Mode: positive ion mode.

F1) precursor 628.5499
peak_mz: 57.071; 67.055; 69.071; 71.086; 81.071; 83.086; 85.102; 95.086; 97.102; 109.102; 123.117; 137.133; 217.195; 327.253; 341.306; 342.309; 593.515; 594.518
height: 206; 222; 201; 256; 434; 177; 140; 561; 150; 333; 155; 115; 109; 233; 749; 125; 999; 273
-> Best ion formula, uncertain: C37H74NO6+. It comes off at 12.8 min.
Peaks:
  593.515 C37H69O5+
  341.306 C21H41O3+
  327.253 C19H35O4+
  217.195 C16H25+
  137.133 C10H17+
  123.117 C9H15+
  109.102 C8H13+
  97.102 C7H13+
  95.086 C7H11+
  85.102 C6H13+
  83.086 C6H11+
  81.071 C6H9+
  71.086 C5H11+
  69.071 C5H9+
  67.055 C5H7+
  57.071 C4H9+

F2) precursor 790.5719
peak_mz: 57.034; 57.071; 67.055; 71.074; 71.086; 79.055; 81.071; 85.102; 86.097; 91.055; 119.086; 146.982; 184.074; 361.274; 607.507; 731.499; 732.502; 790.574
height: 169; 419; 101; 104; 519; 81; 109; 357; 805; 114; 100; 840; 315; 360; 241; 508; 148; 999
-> Tentatively the lipid PC O-36:4 (C44H82NO7P, [M+Na]+). Confidence 0.55. It comes off at 12.8 min.
Peaks:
  790.574 C44H82NNaO7P+ precursor
  731.499 C41H73NaO7P+
  146.982 C2H5NaO4P+
  119.086 C9H11+
  91.055 C7H7+
  86.097 C5H12N+
  85.102 C6H13+
  81.071 C6H9+
  79.055 C6H7+
  71.086 C5H11+
  67.055 C5H7+
  57.071 C4H9+
  57.034 C3H5O+

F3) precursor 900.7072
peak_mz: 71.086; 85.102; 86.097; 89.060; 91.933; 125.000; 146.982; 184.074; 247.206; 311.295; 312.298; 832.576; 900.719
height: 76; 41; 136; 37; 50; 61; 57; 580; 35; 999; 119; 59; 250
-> Fragments with one fitting formula: 86.097 C5H12N+, 71.086 C5H11+. It comes off at 12.8 min.

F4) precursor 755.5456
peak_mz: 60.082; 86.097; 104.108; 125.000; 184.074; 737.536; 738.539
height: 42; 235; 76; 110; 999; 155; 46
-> Mass differences fit H2O to 737.536. Fragments with one fitting formula: 104.108 C5H14NO+, 86.097 C5H12N+. It comes off at 12.8 min.

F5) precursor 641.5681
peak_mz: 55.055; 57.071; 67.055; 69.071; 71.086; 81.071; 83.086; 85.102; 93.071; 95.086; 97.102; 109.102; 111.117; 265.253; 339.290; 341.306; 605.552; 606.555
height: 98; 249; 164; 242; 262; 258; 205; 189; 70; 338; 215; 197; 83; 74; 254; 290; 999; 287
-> Best ion formula, uncertain: C39H77O6+. It comes off at 12.8 min.
Peaks:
  605.552 C39H73O4+
  341.306 C21H41O3+
  339.290 C21H39O3+
  265.253 C18H33O+
  111.117 C8H15+
  109.102 C8H13+
  97.102 C7H13+
  95.086 C7H11+
  93.071 C7H9+
  85.102 C6H13+
  83.086 C6H11+
  81.071 C6H9+
  71.086 C5H11+
  69.071 C5H9+
  67.055 C5H7+
  57.071 C4H9+
  55.055 C4H7+

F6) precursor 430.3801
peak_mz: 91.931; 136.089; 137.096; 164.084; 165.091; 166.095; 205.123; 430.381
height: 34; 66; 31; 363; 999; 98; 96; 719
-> Tentative formulas, best first: C27H48N3O+ 0.63. The first would be C27H47N3O as [M+H]+. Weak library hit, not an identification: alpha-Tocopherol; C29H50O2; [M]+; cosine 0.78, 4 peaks. It comes off at 12.8 min.

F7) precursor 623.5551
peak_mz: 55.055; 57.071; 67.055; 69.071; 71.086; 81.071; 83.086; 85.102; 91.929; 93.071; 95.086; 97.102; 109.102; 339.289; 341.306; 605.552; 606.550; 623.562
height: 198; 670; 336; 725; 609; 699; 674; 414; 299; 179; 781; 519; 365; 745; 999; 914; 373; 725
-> Likely formula C39H74O5 ([M+H]+, ion C39H75O5+). Likely class: Glycerolipids. Confidence 0.84. It comes off at 12.8 min.
Peaks:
  623.562 C39H75O5+ precursor
  605.552 C39H73O4+
  341.306 C21H41O3+
  339.289 C21H39O3+
  109.102 C8H13+
  97.102 C7H13+
  95.086 C7H11+
  93.071 C7H9+
  85.102 C6H13+
  83.086 C6H11+
  81.071 C6H9+
  71.086 C5H11+
  69.071 C5H9+
  67.055 C5H7+
  57.071 C4H9+
  55.055 C4H7+

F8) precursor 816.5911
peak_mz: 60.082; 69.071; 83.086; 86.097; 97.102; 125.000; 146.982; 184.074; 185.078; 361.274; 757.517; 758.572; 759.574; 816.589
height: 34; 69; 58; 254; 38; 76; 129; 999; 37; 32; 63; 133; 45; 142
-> Best ion formula, uncertain: C46H84NNaO7P+. Likely class: Glycerophospholipids. Confidence 0.57. It comes off at 12.8 min.
Peaks:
  816.589 C46H84NNaO7P+ precursor
  757.517 C43H75NaO7P+
  146.982 C2H5NaO4P+
  86.097 C5H12N+
  83.086 C6H11+
  69.071 C5H9+

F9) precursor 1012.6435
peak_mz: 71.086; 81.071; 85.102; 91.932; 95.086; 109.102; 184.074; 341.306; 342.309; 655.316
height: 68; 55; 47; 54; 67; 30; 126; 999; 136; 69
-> Fragments with one fitting formula: 95.086 C7H11+, 81.071 C6H9+, 71.086 C5H11+. It comes off at 12.8 min.

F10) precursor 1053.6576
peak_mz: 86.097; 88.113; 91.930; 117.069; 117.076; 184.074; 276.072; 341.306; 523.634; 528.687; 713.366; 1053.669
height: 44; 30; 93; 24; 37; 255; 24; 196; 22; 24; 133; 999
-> Fragments with one fitting formula: 88.113 C5H14N+, 86.097 C5H12N+. It comes off at 12.8 min.

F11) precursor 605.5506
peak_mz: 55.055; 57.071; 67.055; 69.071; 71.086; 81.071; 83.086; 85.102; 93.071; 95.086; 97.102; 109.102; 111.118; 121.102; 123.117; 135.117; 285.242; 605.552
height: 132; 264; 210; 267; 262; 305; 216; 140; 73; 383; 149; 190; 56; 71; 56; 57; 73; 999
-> Best ion formula, uncertain: C39H73O4+. Likely class: Glycerolipids. Confidence 0.83. It comes off at 12.8 min.
Peaks:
  605.552 C39H73O4+ precursor
  285.242 C17H33O3+
  135.117 C10H15+
  123.117 C9H15+
  121.102 C9H13+
  111.118 C8H15+
  109.102 C8H13+
  97.102 C7H13+
  95.086 C7H11+
  93.071 C7H9+
  85.102 C6H13+
  83.086 C6H11+
  81.071 C6H9+
  71.086 C5H11+
  69.071 C5H9+
  67.055 C5H7+
  57.071 C4H9+
  55.055 C4H7+

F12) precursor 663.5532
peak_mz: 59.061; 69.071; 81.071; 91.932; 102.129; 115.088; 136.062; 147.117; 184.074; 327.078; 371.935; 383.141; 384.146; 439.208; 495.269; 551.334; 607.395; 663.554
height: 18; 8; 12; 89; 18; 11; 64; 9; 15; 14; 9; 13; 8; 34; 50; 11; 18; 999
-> Fragments with one fitting formula: 147.117 C11H15+, 115.088 C5H11N2O+, 102.129 C6H16N+, 81.071 C6H9+, 69.071 C5H9+, 59.061 C2H7N2+. It comes off at 12.8 min.

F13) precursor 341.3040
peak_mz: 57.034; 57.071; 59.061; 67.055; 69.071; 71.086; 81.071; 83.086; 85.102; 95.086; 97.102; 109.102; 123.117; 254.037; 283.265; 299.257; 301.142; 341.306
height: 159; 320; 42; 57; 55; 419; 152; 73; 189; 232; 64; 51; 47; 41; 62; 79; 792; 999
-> Best ion formula, uncertain: C21H41O3+. Confidence 0.79. It comes off at 12.9 min.
Peaks:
  341.306 C21H41O3+ precursor
  283.265 C18H35O2+
  123.117 C9H15+
  109.102 C8H13+
  97.102 C7H13+
  95.086 C7H11+
  85.102 C6H13+
  83.086 C6H11+
  81.071 C6H9+
  71.086 C5H11+
  69.071 C5H9+
  67.055 C5H7+
  57.071 C4H9+
  57.034 C3H5O+

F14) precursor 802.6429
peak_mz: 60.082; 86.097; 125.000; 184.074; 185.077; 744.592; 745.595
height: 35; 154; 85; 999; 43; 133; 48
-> Tentatively the lipid SM 39:3;O3 (C44H85N2O7P, [M+NH4]+). Confidence 0.61. It comes off at 12.9 min.
Peaks:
  744.592 C42H83NO7P+
  86.097 C5H12N+

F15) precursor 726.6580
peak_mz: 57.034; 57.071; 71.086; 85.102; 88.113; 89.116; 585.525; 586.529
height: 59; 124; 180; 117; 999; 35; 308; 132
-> Fragments with one fitting formula: 88.113 C5H14N+, 85.102 C6H13+, 71.086 C5H11+, 57.071 C4H9+, 57.034 C3H5O+. It comes off at 12.9 min.

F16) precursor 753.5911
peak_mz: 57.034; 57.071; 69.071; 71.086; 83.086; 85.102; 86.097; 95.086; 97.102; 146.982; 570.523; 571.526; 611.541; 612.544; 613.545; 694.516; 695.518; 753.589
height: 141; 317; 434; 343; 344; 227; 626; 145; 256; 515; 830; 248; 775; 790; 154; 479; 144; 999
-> Likely formula C41H83N2O6P ([M+Na]+, ion C41H83N2NaO6P+). Confidence 0.75. It comes off at 12.9 min.
Peaks:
  753.589 C41H83N2NaO6P+ precursor
  694.516 C38H74NNaO6P+
  612.544 C35H76NNaO3P+
  97.102 C7H13+
  95.086 C7H11+
  86.097 C5H12N+
  85.102 C6H13+
  83.086 C6H11+
  71.086 C5H11+
  69.071 C5H9+
  57.071 C4H9+
  57.034 C3H5O+

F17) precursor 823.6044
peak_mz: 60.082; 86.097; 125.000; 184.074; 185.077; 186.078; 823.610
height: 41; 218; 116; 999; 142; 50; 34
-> Best ion formula, uncertain: C47H85NO8P+. It comes off at 12.9 min.

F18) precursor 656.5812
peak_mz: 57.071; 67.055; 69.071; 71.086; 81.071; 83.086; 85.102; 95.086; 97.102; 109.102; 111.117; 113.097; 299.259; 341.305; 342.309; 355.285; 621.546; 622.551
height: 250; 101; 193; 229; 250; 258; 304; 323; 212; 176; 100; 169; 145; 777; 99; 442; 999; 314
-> Best ion formula, uncertain: C39H78NO6+. It comes off at 12.9 min.
Peaks:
  621.546 C39H73O5+
  355.285 C21H39O4+
  341.305 C21H41O3+
  299.259 C18H35O3+
  113.097 C7H13O+
  111.117 C8H15+
  109.102 C8H13+
  97.102 C7H13+
  95.086 C7H11+
  85.102 C6H13+
  83.086 C6H11+
  81.071 C6H9+
  71.086 C5H11+
  69.071 C5H9+
  67.055 C5H7+
  57.071 C4H9+

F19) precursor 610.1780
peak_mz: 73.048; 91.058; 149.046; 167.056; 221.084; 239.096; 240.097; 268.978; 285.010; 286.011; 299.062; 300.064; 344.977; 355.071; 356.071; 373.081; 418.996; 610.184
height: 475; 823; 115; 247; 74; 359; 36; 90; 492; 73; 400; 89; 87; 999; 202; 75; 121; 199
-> Reads as siloxane background ion. Confidence 0.95. It comes off at 12.9 min.

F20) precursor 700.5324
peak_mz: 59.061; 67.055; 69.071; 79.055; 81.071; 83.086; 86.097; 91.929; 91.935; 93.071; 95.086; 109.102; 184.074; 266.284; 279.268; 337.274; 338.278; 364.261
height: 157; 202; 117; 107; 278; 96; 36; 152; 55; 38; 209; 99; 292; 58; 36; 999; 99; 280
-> Likely formula C39H74NO7P ([M+H]+, ion C39H75NO7P+). A better scan would help confirm this. Confidence 0.78. It comes off at 12.9 min.
Peaks:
  364.261 C18H39NO4P+
  337.274 C21H37O3+
  266.284 C18H36N+
  109.102 C8H13+
  95.086 C7H11+
  83.086 C6H11+
  81.071 C6H9+
  79.055 C6H7+
  69.071 C5H9+
  67.055 C5H7+

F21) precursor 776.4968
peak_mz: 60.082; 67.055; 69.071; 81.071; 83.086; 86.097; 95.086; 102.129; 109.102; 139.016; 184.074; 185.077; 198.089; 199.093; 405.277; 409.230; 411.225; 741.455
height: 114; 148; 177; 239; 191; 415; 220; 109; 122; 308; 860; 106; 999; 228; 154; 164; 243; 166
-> Fragments with one fitting formula: 109.102 C8H13+, 102.129 C6H16N+, 95.086 C7H11+, 86.097 C5H12N+, 83.086 C6H11+, 81.071 C6H9+, 69.071 C5H9+, 67.055 C5H7+, 60.082 C3H10N+. It comes off at 13.0 min.

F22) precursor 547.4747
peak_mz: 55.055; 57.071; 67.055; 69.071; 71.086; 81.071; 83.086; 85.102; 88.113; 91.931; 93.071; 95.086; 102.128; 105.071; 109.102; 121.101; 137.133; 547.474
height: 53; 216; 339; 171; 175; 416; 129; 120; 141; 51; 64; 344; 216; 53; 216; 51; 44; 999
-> Fragments with one fitting formula: 137.133 C10H17+, 109.102 C8H13+, 105.071 C8H9+, 102.128 C6H16N+, 95.086 C7H11+, 93.071 C7H9+, 88.113 C5H14N+, 85.102 C6H13+, 83.086 C6H11+, 81.071 C6H9+, 71.086 C5H11+, 69.071 C5H9+, 67.055 C5H7+, 57.071 C4H9+, 55.055 C4H7+. Tentative formulas, best first: C36H59N4+ 0.11. It comes off at 13.0 min.

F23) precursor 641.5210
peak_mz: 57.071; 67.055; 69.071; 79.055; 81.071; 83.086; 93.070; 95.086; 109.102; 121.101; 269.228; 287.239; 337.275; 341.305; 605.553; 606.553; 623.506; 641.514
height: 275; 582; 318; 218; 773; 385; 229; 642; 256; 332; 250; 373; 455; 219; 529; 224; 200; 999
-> Fragments with one fitting formula: 109.102 C8H13+, 95.086 C7H11+, 93.070 C7H9+, 83.086 C6H11+, 81.071 C6H9+, 79.055 C6H7+, 69.071 C5H9+, 67.055 C5H7+, 57.071 C4H9+. It comes off at 13.0 min.

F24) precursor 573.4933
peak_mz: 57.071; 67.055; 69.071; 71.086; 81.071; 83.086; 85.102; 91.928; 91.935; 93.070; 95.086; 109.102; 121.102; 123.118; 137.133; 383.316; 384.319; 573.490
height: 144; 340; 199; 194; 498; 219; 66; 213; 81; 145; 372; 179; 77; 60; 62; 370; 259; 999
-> Best ion formula, uncertain: C33H66NO6+. It comes off at 13.0 min.

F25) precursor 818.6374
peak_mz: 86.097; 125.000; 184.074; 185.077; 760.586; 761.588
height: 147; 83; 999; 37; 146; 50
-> Best ion formula, uncertain: C47H90NNaO6P+. Another ion of the same compound would help confirm this. Confidence 0.75. It comes off at 13.1 min.
Peaks:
  86.097 C5H12N+

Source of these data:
Species: Homo sapiens
Instrument: Q-Exactive
Preparation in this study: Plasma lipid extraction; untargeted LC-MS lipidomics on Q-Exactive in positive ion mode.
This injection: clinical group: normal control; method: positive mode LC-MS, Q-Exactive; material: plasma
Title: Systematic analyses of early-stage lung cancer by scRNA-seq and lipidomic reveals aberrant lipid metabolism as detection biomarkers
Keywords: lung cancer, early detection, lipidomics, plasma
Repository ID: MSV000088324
